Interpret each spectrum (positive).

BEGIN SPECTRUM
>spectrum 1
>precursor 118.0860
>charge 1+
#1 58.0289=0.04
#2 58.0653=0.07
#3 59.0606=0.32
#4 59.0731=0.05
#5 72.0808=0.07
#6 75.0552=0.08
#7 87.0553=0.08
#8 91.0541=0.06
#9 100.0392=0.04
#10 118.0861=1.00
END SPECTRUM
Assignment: Ion formula C5H12NO2+; adduct and structure open. RT 639 s.

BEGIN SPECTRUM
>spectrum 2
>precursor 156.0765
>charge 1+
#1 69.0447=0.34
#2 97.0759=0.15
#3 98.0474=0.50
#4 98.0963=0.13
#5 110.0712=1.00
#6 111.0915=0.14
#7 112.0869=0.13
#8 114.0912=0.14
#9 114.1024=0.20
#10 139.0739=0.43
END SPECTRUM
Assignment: [M+H]+ of C6H9N3O2, probably histidine, NC(Cc1c[nH]cn1)C(=O)O. (p = 0.76). RT 639 s.
Chance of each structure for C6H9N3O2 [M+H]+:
  histidine, NC(Cc1c[nH]cn1)C(=O)O, p=0.76
  not listed, p=0.24

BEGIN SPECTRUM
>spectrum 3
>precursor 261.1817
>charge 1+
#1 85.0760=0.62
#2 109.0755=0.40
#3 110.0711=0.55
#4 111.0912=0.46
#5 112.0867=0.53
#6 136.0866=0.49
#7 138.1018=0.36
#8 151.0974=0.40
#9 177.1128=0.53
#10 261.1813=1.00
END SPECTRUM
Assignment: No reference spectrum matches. Formula candidates: C13H21N6+ 0.71. Small ions: 136.0866 C7H10N3+, 112.0867 C5H10N3+, 111.0912 C6H11N2+, 110.0711 C5H8N3+, 85.0760 C4H9N2+. Possible markers: 110.0711 (histidine immonium). RT 635 s.

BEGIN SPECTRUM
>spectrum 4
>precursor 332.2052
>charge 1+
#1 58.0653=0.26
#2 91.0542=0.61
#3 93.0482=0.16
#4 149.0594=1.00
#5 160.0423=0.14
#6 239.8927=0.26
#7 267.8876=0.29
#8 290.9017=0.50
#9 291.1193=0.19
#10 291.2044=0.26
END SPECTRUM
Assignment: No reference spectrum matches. No formula scored well. Small ions: 91.0542 C7H7+, 58.0653 C3H8N+. Possible markers: 91.0542 (benzyl or tropylium). RT 641 s.

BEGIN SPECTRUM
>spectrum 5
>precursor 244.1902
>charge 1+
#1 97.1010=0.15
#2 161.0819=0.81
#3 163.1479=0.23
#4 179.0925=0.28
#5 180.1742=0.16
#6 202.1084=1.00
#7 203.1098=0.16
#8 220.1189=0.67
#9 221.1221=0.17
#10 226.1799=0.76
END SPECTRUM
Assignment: Likely formula C13H25NO3 ([M+H]+, ion C13H26NO3+). Much of the strong signal is not assigned to this ion. RT 640 s.

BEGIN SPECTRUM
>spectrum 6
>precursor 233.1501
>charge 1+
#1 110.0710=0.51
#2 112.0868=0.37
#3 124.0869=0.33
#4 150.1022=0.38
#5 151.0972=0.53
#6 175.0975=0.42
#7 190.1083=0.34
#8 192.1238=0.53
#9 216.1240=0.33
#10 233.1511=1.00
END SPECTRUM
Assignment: Tentative composition C11H17N6+. Another ion of the same compound would help confirm this. (p = 0.89). RT 635 s.

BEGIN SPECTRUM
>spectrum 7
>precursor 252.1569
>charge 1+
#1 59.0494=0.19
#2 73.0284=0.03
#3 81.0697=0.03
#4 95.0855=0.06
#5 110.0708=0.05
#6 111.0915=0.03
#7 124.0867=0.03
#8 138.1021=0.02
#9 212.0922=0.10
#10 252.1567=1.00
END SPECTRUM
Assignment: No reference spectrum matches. No formula scored well. Small ions: 95.0855 C7H11+, 81.0697 C6H9+, 73.0284 C3H5O2+, 59.0494 C3H7O+. RT 637 s.

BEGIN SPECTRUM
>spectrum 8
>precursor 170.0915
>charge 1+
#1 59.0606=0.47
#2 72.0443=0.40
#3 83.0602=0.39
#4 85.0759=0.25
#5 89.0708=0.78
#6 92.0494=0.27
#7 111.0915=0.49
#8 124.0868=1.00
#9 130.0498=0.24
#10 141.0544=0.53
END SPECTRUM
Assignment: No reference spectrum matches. No formula scored well. Losses from the precursor: CH2O2 to 124.0868. Small ions: 124.0868 C6H10N3+, 111.0915 C6H11N2+, 89.0708 C3H9N2O+, 72.0443 C3H6NO+, 59.0606 C2H7N2+. RT 639 s.

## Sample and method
Source given for the study: built environment
Mass spectrometer: Q Exactive
This injection: method: C18 positive ESI Q Exactive Plus; surface location: floor_by_exit; extract: 50% ethanol; setting: office building; material: cloth surface swab
Dataset: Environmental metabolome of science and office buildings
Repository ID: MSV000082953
